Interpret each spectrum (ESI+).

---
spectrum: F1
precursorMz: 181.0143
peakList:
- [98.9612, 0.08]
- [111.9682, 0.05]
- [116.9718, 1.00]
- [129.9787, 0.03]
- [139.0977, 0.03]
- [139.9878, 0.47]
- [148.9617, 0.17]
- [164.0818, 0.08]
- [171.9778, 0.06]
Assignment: Reads as inorganic or metal-containing ion. (p = 0.80). It comes off at 725 s.

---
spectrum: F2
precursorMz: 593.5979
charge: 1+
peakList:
- [309.3256, 0.29, "C20H41N2+"]
- [310.3099, 1.00, "C20H40NO+"]
- [327.3368, 0.18, "C20H43N2O+"]
- [593.5964, 0.05, "C38H77N2O2+ precursor"]
Assignment: [M+H]+ of C38H76N2O2; probably CCCCCCCCCCCCCCCCCC(=O)NCCNC(=O)CCCCCCCCCCCCCCCCC or a near isomer. Class: Fatty Acyls. (p = 0.75). It comes off at 719 s.
Ranked candidates for C38H76N2O2 [M+H]+: CCCCCCCCCCCCCCCCCC(=O)NCCNC(=O)CCCCCCCCCCCCCCCCC (75%); something else (25%)

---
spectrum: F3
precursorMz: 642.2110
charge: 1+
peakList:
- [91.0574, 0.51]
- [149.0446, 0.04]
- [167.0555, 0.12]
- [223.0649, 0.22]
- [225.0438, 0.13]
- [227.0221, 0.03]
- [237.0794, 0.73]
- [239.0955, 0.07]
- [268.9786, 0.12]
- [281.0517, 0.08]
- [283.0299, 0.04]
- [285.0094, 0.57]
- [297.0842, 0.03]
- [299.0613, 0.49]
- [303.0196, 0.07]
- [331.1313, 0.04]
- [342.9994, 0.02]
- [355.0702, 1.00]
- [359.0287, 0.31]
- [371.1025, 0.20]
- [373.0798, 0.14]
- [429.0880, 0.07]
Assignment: Reads as siloxane background ion. (p = 0.95). It comes off at 741 s.

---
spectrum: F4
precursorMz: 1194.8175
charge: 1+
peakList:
- [78.8911, 0.03]
- [83.0492, 0.04, "C5H7O+"]
- [107.0491, 0.20, "C7H7O+ hydroxybenzyl"]
- [149.0600, 0.14, "C9H9O2+"]
- [159.0807, 0.04]
- [163.1117, 0.54, "C11H15O+"]
- [203.1432, 0.06, "C14H19O+"]
- [205.1219, 0.12, "C13H17O2+"]
- [205.7869, 0.03]
- [208.9239, 0.03]
- [215.2134, 0.03]
- [219.1743, 1.00, "C15H23O+ from *Cc1cc(C(C)(C)C)c(O)c(C(C)(C)C)c1"]
- [415.1760, 0.15, "C23H27O7+"]
- [510.0086, 0.04]
- [563.2266, 0.67]
- [619.2906, 0.26]
- [675.3500, 0.25]
- [729.2872, 0.17]
- [731.4163, 0.22, "C44H59O9+"]
Assignment: [M+NH4]+ of C73H108O12, probably Antioxidant 1010, CC(C)(C)c1cc(CCC(=O)OCC(COC(=O)CCc2cc(C(C)(C)C)c(O)c(C(C)(C)C)c2)(COC(=O)CCc2cc(C(C)(C)C)c(O)c(C(C)(C)C)c2)COC(=O)CCc2cc(C(C)(C)C)c(O)c(C(C)(C)C)c2)cc(C(C)(C)C)c1O. (p = 0.85). It comes off at 727 s.
Ranked candidates for C73H108O12 [M+NH4]+: Antioxidant 1010, CC(C)(C)c1cc(CCC(=O)OCC(COC(=O)CCc2cc(C(C)(C)C)c(O)c(C(C)(C)C)c2)(COC(=O)CCc2cc(C(C)(C)C)c(O)c(C(C)(C)C)c2)COC(=O)CCc2cc(C(C)(C)C)c(O)c(C(C)(C)C)c2)cc(C(C)(C)C)c1O (85%); something else (15%)

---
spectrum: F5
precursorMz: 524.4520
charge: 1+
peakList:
- [83.0857, 0.02]
- [85.1014, 0.16, "C6H13+"]
- [89.0597, 1.00]
- [97.1009, 0.08, "C7H13+"]
- [133.0859, 0.58]
- [177.1125, 0.17]
- [198.2420, 0.02]
- [283.1750, 0.14, "C12H27O7+"]
- [295.8624, 0.02]
- [357.3332, 0.03]
- [488.0911, 0.02]
- [507.4235, 0.12]
- [513.4285, 0.02]
Assignment: [M+NH4]+ of C28H58O7; a weak lead is CCCCCCCCCCCCCCCCOCCOCCOCCOCCOCCOCCO or something close to it. (p = 0.56). It comes off at 711 s.
Ranked candidates for C28H58O7 [M+NH4]+: CCCCCCCCCCCCCCCCOCCOCCOCCOCCOCCOCCO (56%); something else (44%)

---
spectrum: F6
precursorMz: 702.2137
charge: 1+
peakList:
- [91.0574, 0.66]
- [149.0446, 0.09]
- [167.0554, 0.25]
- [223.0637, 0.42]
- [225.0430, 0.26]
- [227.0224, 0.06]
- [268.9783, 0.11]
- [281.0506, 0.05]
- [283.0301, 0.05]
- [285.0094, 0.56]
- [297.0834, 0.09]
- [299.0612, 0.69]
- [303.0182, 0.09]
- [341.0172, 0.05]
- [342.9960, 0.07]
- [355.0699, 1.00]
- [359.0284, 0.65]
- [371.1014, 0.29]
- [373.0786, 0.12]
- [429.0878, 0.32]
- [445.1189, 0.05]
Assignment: Reads as siloxane background ion. (p = 0.95). It comes off at 719 s.

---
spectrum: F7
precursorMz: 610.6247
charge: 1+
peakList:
- [281.2950, 0.33, "C18H37N2+"]
- [282.2786, 0.92, "C18H36NO+"]
- [299.3052, 0.22, "C18H39N2O+"]
- [309.3255, 0.33, "C20H41N2+"]
- [310.3098, 1.00, "C20H40NO+"]
- [327.3373, 0.23, "C20H43N2O+"]
- [355.0686, 0.02]
- [565.5670, 0.46, "C36H73N2O2+"]
Assignment: Best ion formula, uncertain: C38H80N3O2+. Another ion of the same compound would help confirm this. (p = 0.71). It comes off at 768 s.

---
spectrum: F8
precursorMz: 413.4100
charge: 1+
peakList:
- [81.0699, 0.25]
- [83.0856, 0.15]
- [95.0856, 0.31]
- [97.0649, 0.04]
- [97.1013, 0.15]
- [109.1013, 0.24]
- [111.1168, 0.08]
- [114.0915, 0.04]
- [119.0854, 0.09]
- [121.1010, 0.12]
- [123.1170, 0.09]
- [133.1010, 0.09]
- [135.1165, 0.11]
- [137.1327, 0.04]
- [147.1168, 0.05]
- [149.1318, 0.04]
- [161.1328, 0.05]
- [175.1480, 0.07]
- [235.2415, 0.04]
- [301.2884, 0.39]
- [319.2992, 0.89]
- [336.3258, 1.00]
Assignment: Small ions: 135.1165 C10H15+, 133.1010 C10H13+, 123.1170 C9H15+, 121.1010 C9H13+, 119.0854 C9H11+, 111.1168 C8H15+, 109.1013 C8H13+, 97.1013 C7H13+, 95.0856 C7H11+, 83.0856 C6H11+, 81.0699 C6H9+. Formula candidates: C25H53N2O2+ (78% of fragment height). It comes off at 705 s.

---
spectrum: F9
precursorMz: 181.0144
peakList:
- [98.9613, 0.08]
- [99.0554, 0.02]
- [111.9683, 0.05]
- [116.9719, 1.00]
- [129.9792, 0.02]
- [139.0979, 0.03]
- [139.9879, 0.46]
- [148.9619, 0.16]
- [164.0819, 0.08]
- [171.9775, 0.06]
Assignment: Reads as inorganic or metal-containing ion. (p = 0.80). It comes off at 759 s.

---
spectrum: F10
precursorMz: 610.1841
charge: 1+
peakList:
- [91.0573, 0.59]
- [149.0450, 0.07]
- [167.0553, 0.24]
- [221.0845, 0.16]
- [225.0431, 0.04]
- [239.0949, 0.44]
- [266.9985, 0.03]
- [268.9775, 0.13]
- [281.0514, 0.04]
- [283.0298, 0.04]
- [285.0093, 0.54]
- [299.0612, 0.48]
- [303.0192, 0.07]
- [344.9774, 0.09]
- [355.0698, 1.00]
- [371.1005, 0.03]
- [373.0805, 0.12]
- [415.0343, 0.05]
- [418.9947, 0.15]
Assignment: Reads as siloxane background ion. (p = 0.95). It comes off at 724 s.

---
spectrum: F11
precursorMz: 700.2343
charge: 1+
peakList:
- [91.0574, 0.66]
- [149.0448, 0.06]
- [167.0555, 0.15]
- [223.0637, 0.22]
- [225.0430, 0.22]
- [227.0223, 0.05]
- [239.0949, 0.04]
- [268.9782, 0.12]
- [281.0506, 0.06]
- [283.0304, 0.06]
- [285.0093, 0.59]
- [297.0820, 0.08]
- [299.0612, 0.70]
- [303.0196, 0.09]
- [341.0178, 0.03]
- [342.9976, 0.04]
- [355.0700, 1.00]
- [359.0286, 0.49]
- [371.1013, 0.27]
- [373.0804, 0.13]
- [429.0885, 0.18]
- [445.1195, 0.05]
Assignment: Reads as siloxane background ion. (p = 0.95). It comes off at 764 s.

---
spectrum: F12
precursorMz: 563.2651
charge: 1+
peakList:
- [209.1169, 0.07, "C12H17O3+"]
- [237.1122, 0.05, "C13H17O4+"]
- [406.2175, 0.02]
- [420.2290, 0.05]
- [421.2388, 0.09, "C28H29N4+"]
- [461.1982, 0.03]
- [476.2183, 0.11]
- [477.2662, 0.03]
- [488.2231, 0.04, "C33H30NO3+"]
- [489.2300, 0.03]
- [503.2438, 0.66, "C32H31N4O2+"]
- [504.2527, 0.10]
- [535.2700, 1.00, "C33H35N4O3+"]
- [563.2648, 0.83, "C34H35N4O4+ precursor"]
Assignment: Best ion formula, uncertain: C34H35N4O4+. Class: Tetrapyrroles and derivatives. (p = 0.82). It comes off at 720 s.
Ranked candidates for C34H34N4O4 [M+H]+: C=CC1=C(C)c2cc3[nH]c(cc4nc(cc5[nH]c(cc1n2)c(C)c5CCC(=O)O)C(CCOC=O)=C4C)c(C)c3C=C (20%); something else (80%)

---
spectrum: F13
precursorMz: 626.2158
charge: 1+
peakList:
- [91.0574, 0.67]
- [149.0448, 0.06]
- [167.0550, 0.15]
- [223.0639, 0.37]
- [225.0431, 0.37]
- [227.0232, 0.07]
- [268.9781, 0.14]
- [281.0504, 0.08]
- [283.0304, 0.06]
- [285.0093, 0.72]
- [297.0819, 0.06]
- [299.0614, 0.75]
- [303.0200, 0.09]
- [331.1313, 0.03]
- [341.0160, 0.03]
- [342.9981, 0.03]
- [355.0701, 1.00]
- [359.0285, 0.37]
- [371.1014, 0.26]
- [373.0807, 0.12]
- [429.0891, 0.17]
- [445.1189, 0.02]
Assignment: Reads as siloxane background ion. (p = 0.95). It comes off at 745 s.

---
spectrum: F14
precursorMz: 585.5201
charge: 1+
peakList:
- [81.0701, 0.07, "C6H9+"]
- [83.0856, 0.05, "C6H11+"]
- [95.0856, 0.15, "C7H11+"]
- [97.1014, 0.07, "C7H13+"]
- [105.0699, 0.02]
- [109.1012, 0.13, "C8H13+"]
- [119.0856, 0.04, "C9H11+"]
- [133.1012, 0.06, "C10H13+"]
- [147.1168, 0.02]
- [149.1327, 0.02]
- [175.1482, 0.32, "C13H19+"]
- [193.1589, 0.22, "C13H21O+"]
- [210.1858, 0.06, "C13H24NO+"]
- [211.1694, 0.12, "C13H23O2+"]
- [228.1959, 1.00, "C13H26NO2+"]
- [229.1801, 0.04, "C13H25O3+"]
Assignment: Best ion formula, uncertain: C34H69N2O5+. Another ion of the same compound would help confirm this. (p = 0.63). It comes off at 756 s.

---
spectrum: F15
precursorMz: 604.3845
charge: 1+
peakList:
- [87.0441, 0.34, "C4H7O2+"]
- [121.0648, 0.16, "C8H9O+"]
- [163.0756, 0.11, "C10H11O2+"]
- [177.1274, 1.00, "C12H17O+ from *Cc1cc(C)c(O)c(C(C)(C)C)c1"]
- [207.1015, 0.51, "C12H15O3+"]
- [219.1378, 0.04]
- [263.1638, 0.55, "C16H23O3+ from *CCOC(=O)CCc1cc(C)c(O)c(C(C)(C)C)c1"]
Assignment: [M+NH4]+ of C34H50O8, probably Cc1cc(CCC(=O)OCCOCCOCCOC(=O)CCc2cc(C)c(O)c(C(C)(C)C)c2)cc(C(C)(C)C)c1O. Class: Benzene and substituted derivatives. (p = 0.85). It comes off at 755 s.
Ranked candidates for C34H50O8 [M+NH4]+: Cc1cc(CCC(=O)OCCOCCOCCOC(=O)CCc2cc(C)c(O)c(C(C)(C)C)c2)cc(C(C)(C)C)c1O (85%); something else (15%)

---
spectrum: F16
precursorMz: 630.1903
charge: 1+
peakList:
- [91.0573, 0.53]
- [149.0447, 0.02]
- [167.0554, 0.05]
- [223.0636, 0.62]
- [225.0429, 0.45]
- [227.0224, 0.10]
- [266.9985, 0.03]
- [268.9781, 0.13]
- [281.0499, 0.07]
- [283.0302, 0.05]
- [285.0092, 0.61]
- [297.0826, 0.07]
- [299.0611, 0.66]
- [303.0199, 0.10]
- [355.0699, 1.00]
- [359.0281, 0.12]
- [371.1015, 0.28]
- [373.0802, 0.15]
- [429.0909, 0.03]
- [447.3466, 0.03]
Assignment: Reads as siloxane background ion. (p = 0.95). It comes off at 725 s.

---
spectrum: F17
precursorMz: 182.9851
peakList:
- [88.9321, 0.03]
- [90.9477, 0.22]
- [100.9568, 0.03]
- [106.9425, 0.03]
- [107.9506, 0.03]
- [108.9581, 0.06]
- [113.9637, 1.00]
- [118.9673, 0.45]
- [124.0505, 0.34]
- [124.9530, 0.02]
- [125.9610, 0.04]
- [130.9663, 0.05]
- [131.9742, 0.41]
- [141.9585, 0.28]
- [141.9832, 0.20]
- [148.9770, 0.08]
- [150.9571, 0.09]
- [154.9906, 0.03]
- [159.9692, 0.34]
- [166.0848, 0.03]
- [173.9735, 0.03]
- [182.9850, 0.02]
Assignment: Reads as inorganic or metal-containing ion. (p = 0.80). It comes off at 764 s.

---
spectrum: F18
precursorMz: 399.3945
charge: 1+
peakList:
- [81.0700, 0.33, "C6H9+"]
- [83.0857, 0.22, "C6H11+"]
- [93.0697, 0.06, "C7H9+"]
- [95.0856, 0.47, "C7H11+"]
- [97.1011, 0.17, "C7H13+"]
- [100.0758, 0.05, "C5H10NO+"]
- [107.0859, 0.06, "C8H11+"]
- [109.1012, 0.29, "C8H13+"]
- [111.0803, 0.05, "C7H11O+"]
- [111.1170, 0.06, "C8H15+"]
- [121.1013, 0.19, "C9H13+"]
- [123.1169, 0.08, "C9H15+"]
- [133.1010, 0.06, "C10H13+"]
- [135.1174, 0.15, "C10H15+"]
- [137.1327, 0.07, "C10H17+"]
- [142.1235, 0.05, "C8H16NO+"]
- [147.1173, 0.07, "C11H15+"]
- [149.1322, 0.07, "C11H17+"]
- [199.0735, 0.06]
- [301.2894, 0.45]
- [319.2994, 0.90]
- [336.3261, 1.00, "C22H42NO+"]
Assignment: Best ion formula, uncertain: C24H51N2O2+. Another ion of the same compound would help confirm this. (p = 0.59). It comes off at 706 s.

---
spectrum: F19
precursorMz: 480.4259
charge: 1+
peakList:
- [83.0855, 0.03]
- [85.1011, 0.15, "C6H13+"]
- [89.0597, 1.00]
- [97.1012, 0.05, "C7H13+"]
- [111.1169, 0.02]
- [133.0858, 0.52]
- [151.0963, 0.03]
- [177.1123, 0.11]
- [193.8748, 0.02]
- [195.1222, 0.02]
- [239.1487, 0.20, "C10H23O6+"]
- [264.0822, 0.02]
- [270.7869, 0.02]
- [313.3070, 0.03]
- [463.3992, 0.28, "C26H55O6+"]
Assignment: [M+NH4]+ of C26H54O6; a weak lead is 2-[2-[2-[2-(2-hexadecoxyethoxy)ethoxy]ethoxy]ethoxy]ethanol, CCCCCCCCCCCCCCCCOCCOCCOCCOCCOCCO or something close to it. Class: Organooxygen compounds. (p = 0.69). It comes off at 712 s.
Ranked candidates for C26H54O6 [M+NH4]+: 2-[2-[2-[2-(2-hexadecoxyethoxy)ethoxy]ethoxy]ethoxy]ethanol, CCCCCCCCCCCCCCCCOCCOCCOCCOCCOCCO (69%); something else (31%)

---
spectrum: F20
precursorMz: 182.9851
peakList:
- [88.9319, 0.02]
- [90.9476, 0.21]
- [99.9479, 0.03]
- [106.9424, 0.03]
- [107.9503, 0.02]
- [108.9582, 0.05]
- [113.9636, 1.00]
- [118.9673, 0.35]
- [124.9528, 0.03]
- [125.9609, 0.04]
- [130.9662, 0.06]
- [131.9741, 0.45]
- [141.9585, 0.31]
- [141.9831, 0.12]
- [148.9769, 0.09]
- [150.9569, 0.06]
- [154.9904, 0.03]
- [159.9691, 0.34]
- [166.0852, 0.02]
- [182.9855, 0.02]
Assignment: Likely iron adduct ion: FeC5H7N2O2+. (p = 0.91). It comes off at 729 s.

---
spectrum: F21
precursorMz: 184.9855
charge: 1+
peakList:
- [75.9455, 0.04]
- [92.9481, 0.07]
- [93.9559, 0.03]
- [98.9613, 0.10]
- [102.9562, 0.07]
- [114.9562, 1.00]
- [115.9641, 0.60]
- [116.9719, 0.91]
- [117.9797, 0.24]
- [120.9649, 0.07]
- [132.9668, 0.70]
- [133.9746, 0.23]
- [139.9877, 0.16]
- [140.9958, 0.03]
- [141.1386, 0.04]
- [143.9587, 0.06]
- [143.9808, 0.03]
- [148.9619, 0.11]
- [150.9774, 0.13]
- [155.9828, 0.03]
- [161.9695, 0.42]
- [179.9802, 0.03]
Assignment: Reads as inorganic or metal-containing ion. (p = 0.80). It comes off at 718 s.

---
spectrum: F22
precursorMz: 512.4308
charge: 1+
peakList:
- [81.0701, 0.19, "C6H9+"]
- [83.0856, 0.15, "C6H11+"]
- [93.0700, 0.07, "C7H9+"]
- [95.0855, 0.46, "C7H11+"]
- [97.0648, 0.05, "C6H9O+"]
- [97.1012, 0.19, "C7H13+"]
- [107.0855, 0.07, "C8H11+"]
- [109.1012, 0.31, "C8H13+"]
- [119.0857, 0.12, "C9H11+"]
- [133.1011, 0.15, "C10H13+"]
- [135.1166, 0.07, "C10H15+"]
- [137.0957, 0.06, "C9H13O+"]
- [147.1173, 0.13, "C11H15+"]
- [149.1327, 0.06, "C11H17+"]
- [151.1480, 0.10, "C11H19+"]
- [175.1481, 0.64, "C13H19+"]
- [193.1586, 0.43, "C13H21O+"]
- [210.1847, 0.08, "C13H24NO+"]
- [211.1691, 0.20, "C13H23O2+"]
- [228.1957, 1.00, "C13H26NO2+"]
- [229.1794, 0.06, "C13H25O3+"]
- [271.2258, 0.06, "C16H31O3+"]
Assignment: Best ion formula, uncertain: C30H58NO5+. (p = 0.88). It comes off at 711 s.

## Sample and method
Source given for the study: environmental samples
Acquired on: Q Exactive
Preparation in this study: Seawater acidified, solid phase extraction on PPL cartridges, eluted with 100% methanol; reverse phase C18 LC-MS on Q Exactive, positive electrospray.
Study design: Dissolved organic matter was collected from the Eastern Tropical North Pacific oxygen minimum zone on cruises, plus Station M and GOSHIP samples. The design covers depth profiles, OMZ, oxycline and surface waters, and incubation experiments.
Extract: solid phase extraction (PPL), methanol
Method: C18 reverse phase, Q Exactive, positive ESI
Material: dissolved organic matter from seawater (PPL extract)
Data set: Lab ETNP 2017 and 2018
Accession: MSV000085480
